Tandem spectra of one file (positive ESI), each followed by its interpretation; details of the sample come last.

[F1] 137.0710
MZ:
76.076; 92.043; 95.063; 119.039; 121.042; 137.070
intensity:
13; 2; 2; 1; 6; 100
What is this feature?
Best ion formula, uncertain: C7H9N2O+. Eluted at 0.3 min.

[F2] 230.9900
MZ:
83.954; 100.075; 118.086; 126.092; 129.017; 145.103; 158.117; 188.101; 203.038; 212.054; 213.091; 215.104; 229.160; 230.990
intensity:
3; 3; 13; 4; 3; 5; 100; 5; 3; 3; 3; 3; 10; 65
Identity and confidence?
Best ion formula, uncertain: C6H8KO7+. Another ion of the same compound would help confirm this. Some main peaks are unassigned, so the spectrum may be mixed. Eluted at 0.3 min.

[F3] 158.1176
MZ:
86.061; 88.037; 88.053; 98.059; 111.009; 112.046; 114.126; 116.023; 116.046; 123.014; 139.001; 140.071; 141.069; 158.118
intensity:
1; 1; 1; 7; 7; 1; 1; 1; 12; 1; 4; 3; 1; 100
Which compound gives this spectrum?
Likely formula C8H15NO2 ([M+H]+, ion C8H16NO2+). Eluted at 0.3 min.

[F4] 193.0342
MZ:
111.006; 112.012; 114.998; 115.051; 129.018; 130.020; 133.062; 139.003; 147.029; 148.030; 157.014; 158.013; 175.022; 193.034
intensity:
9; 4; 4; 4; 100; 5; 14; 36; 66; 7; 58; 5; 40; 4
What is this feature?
[M+H]+ of C6H8O7; best candidate, uncertain: Citric acid, O=C(O)CC(O)(CC(=O)O)C(=O)O. A better scan would help confirm this. Eluted at 0.4 min.
Possible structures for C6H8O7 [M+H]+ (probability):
Citric acid, O=C(O)CC(O)(CC(=O)O)C(=O)O, p=0.58
Isocitric acid, O=C(O)CC(C(=O)O)C(O)C(=O)O, p=0.04
2-(dioxiran-3-ylmethyl)-2-hydroxybutanedioic acid, O=C(O)CC(O)(CC1OO1)C(=O)O, p=0.03
3,5,6-trihydroxy-4-oxooxane-2-carboxylic acid, O=C1C(O)C(O)OC(C(=O)O)C1O, p=0.03
1-hydroxypropane-1,1,3-tricarboxylic acid, O=C(O)CCC(O)(C(=O)O)C(=O)O, p=0.03
not listed, p=0.29
Annotated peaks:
129.018: C5H5O4+ (loss of CH2O2 + H2O)
147.029: C5H7O5+ (loss of CH2O2)
157.014: C6H5O5+ (loss of 2 H2O)
193.034: C6H9O7+ precursor

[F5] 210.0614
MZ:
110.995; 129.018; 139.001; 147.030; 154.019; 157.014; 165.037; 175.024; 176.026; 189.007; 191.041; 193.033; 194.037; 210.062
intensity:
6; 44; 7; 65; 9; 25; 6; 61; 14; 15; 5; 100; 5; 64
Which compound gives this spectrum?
[M+NH4]+ of C6H8O7, probably Citric acid, O=C(O)CC(O)(CC(=O)O)C(=O)O. Class: Carboxylic acids and derivatives. Eluted at 0.4 min.
Possible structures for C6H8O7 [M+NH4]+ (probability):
Citric acid, O=C(O)CC(O)(CC(=O)O)C(=O)O, p=0.77
Isocitric acid, O=C(O)CC(C(=O)O)C(O)C(=O)O, p=0.03
not listed, p=0.20
Annotated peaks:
129.018: C5H5O4+ (loss of CH7NO3)
147.030: C5H7O5+ (loss of CH5NO2)
157.014: C6H5O5+ (loss of 2 H2O + NH3)
175.024: C6H7O6+ (loss of H2O + NH3)
193.033: C6H9O7+ (loss of NH3)
210.062: C6H12NO7+ precursor

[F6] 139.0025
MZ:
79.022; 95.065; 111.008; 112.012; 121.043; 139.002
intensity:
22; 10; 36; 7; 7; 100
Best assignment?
Best ion formula, uncertain: C6H3O4+. May be an in-source fragment. Eluted at 0.4 min.

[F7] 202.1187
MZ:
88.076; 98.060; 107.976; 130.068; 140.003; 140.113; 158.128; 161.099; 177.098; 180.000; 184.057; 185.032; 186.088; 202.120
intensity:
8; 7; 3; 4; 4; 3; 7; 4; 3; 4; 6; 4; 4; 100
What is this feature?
Mass differences fit CO2 to 158.128. Eluted at 0.4 min.

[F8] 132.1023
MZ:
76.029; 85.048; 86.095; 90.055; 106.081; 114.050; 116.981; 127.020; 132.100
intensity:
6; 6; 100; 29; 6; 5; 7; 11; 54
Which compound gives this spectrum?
Mass differences fit C3H6 to 90.055. Tentative formulas, best first: C6H14NO2+ (49% of fragment height). If right, neutral C6H13NO2, [M+H]+. Under C6H14NO2+: main product ions: 90.055 C3H8NO2+, 86.095 C5H12N+. Eluted at 0.5 min.

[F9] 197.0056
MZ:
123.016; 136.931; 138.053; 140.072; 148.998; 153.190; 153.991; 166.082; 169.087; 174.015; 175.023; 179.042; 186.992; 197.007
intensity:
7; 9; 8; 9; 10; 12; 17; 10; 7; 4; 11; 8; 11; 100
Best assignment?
Ion formula C6H6NaO6+; adduct and structure open. Another ion of the same compound would help confirm this. Eluted at 0.5 min.

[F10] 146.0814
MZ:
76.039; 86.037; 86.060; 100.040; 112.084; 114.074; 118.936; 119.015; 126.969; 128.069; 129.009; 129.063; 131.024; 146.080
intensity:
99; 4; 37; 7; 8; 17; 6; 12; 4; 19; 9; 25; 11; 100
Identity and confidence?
Mass differences fit C2H4O2 to 86.060. Tentative formulas, best first: C6H12NO3+ (40% of fragment height). If right, neutral C6H11NO3, [M+H]+. Under C6H12NO3+: fragments: 100.040 C4H6NO2+, 86.060 C4H8NO+, 76.039 C2H6NO2+. Eluted at 0.5 min.

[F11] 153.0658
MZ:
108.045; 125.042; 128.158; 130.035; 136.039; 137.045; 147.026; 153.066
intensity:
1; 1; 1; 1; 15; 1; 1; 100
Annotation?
[M+H]+ of C7H8N2O2, probably N1-Methyl-4-pyridone-3-carboxamide, Cn1ccc(=O)c(C(N)=O)c1. Class: Pyridines and derivatives. Eluted at 0.5 min.
Possible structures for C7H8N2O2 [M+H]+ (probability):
N1-Methyl-4-pyridone-3-carboxamide, Cn1ccc(=O)c(C(N)=O)c1, p=0.78
not listed, p=0.22
Annotated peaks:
108.045: C6H6NO+ (loss of CH3NO)
136.039: C7H6NO2+ (loss of NH3)
153.066: C7H9N2O2+ precursor

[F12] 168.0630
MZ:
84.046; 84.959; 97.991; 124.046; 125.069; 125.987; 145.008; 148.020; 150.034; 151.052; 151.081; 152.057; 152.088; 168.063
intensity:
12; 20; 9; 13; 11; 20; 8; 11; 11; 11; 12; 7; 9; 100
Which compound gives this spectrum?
Ion formula C6H11NNaO3+; adduct and structure open. Another ion of the same compound would help confirm this. Eluted at 0.6 min.

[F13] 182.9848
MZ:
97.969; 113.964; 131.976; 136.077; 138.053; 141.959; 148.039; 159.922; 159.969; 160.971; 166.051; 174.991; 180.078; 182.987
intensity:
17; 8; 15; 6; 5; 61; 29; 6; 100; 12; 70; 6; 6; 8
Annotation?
Likely inorganic or metal-containing ion. A better scan would help confirm this. Eluted at 0.6 min.

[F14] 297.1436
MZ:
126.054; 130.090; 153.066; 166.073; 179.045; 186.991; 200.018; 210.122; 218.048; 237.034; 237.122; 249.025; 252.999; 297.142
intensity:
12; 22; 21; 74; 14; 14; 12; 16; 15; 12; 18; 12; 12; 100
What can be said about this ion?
Mass differences fit C2H4O2 to 237.122. Eluted at 0.6 min.

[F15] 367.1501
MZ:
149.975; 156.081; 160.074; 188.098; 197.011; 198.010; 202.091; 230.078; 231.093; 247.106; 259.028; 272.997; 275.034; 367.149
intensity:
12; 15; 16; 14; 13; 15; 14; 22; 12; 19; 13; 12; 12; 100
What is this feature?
Best ion formula, uncertain: C17H23N2O7+. A better scan would help confirm this. Eluted at 0.7 min.

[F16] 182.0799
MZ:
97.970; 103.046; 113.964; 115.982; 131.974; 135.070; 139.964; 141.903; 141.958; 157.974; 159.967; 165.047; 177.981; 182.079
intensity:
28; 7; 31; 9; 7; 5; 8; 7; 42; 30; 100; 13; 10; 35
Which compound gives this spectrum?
Likely inorganic or metal-containing ion. Eluted at 0.8 min.

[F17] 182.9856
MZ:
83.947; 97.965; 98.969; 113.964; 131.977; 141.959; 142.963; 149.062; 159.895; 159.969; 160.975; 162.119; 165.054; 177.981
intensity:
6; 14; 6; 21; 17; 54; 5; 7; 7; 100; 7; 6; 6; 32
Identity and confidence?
Likely inorganic or metal-containing ion. Eluted at 1.2 min.

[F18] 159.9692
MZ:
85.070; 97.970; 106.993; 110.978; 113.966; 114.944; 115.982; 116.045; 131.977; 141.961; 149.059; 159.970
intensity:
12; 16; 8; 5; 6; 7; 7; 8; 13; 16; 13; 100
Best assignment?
Best ion formula, uncertain: C4H2NO4S+. A better scan would help confirm this. Eluted at 1.3 min.

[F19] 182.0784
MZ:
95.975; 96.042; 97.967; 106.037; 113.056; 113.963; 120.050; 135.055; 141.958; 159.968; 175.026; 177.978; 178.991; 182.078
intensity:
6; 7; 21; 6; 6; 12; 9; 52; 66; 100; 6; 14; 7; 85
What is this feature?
Likely inorganic or metal-containing ion. A better scan would help confirm this. Eluted at 1.5 min.

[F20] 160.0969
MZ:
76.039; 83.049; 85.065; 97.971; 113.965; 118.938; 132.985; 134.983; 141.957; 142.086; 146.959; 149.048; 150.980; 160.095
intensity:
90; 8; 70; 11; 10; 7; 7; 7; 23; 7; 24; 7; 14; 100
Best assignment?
Mass differences fit C2H5NO2 to 85.065. Tentative formulas, best first: C7H14NO3+ (33% of fragment height). If right, neutral C7H13NO3, [M+H]+. Under C7H14NO3+: fragment formulas: 142.086 C7H12NO2+, 85.065 C5H9O+, 83.049 C5H7O+, 76.039 C2H6NO2+. Eluted at 1.6 min.

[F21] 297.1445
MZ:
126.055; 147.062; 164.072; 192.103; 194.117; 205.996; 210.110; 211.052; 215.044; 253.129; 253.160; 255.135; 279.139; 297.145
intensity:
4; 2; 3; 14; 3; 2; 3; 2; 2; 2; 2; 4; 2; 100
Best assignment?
Best ion formula, uncertain: C14H21N2O5+. Eluted at 1.8 min.
Annotated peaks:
126.055: C6H8NO2+
164.072: C9H10NO2+
192.103: C11H14NO2+
194.117: C11H16NO2+
255.135: C12H19N2O4+ (loss of C2H2O)
297.145: C14H21N2O5+ precursor

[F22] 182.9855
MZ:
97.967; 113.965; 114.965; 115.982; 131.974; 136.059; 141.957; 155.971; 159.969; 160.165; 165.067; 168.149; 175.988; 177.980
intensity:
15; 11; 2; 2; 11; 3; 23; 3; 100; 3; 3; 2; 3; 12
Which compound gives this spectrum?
Likely inorganic or metal-containing ion. Eluted at 2.1 min.

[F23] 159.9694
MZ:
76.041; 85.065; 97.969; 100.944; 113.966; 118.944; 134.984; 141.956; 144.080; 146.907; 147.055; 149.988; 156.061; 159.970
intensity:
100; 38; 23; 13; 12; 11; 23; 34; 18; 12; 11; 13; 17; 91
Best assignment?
Likely inorganic or metal-containing ion. A better scan would help confirm this. Eluted at 2.2 min.

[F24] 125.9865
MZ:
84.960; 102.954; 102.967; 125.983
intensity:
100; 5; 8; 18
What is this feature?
Reads as calcium adduct ion (CaC3H4NO2+). A better scan would help confirm this. Eluted at 2.2 min.

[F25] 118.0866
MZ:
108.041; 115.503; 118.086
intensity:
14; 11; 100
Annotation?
Best ion formula, uncertain: C5H12NO2+. A better scan would help confirm this. Eluted at 2.3 min.

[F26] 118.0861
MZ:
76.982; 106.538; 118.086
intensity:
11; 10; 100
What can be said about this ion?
Best ion formula, uncertain: C5H12NO2+. A better scan would help confirm this. Eluted at 2.3 min.

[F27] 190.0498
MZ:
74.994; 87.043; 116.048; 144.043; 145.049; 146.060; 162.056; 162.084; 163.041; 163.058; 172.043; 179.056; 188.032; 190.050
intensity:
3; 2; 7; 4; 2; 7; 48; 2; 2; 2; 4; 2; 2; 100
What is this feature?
Likely formula C10H7NO3 ([M+H]+, ion C10H8NO3+). Class: Quinolines and derivatives. A better scan would help confirm this. Eluted at 2.9 min.
Annotated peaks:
146.060: C9H8NO+ (loss of CO2)
162.056: C9H8NO2+ (loss of CO)
190.050: C10H8NO3+ precursor

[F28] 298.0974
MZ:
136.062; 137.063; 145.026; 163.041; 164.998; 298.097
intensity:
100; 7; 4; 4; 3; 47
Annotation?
[M+H]+ of C11H15N5O3S, probably 5'-methylthioadenosine, CSCC1OC(n2cnc3c(N)ncnc32)C(O)C1O. Eluted at 2.9 min.
Possible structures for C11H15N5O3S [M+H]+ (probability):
5'-methylthioadenosine, CSCC1OC(n2cnc3c(N)ncnc32)C(O)C1O, p=0.80
not listed, p=0.20
Annotated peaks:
136.062: C5H6N5+ protonated adenine
298.097: C11H16N5O3S+ precursor

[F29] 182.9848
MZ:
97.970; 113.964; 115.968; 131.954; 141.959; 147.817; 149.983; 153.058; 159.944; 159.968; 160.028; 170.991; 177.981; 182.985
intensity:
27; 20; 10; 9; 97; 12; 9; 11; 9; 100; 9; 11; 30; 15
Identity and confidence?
Likely inorganic or metal-containing ion. Eluted at 2.9 min.

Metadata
MS platform: maXis
Run type: pooled QC
Study: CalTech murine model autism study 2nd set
